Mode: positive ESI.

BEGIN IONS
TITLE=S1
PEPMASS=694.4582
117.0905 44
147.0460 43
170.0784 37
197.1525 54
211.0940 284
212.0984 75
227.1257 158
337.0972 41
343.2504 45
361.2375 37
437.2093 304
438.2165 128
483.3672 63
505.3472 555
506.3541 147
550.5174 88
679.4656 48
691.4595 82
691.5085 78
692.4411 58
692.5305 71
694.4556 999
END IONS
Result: No confident match or formula. Retention time: 9.6 min.

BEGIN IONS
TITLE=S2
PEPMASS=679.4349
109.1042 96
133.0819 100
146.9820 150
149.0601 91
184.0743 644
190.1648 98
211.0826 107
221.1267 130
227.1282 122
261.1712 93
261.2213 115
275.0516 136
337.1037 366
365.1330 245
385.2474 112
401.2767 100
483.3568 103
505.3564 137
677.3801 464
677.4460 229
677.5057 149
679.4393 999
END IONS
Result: Unknown. Retention time: 9.4 min.

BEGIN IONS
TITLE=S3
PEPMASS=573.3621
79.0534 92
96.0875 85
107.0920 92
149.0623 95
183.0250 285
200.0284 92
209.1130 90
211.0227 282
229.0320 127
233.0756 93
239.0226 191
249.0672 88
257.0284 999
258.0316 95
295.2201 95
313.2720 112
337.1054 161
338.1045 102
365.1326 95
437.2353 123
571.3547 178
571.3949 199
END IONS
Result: Low-mass fragments fit 79.0534 C6H7+. Retention time: 9.2 min.

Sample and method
Species: Homo sapiens
Mass spectrometer: maXis
Study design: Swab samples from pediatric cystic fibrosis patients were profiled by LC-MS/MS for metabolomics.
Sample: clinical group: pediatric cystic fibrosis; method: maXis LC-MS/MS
Dataset: Pediatric CF samples
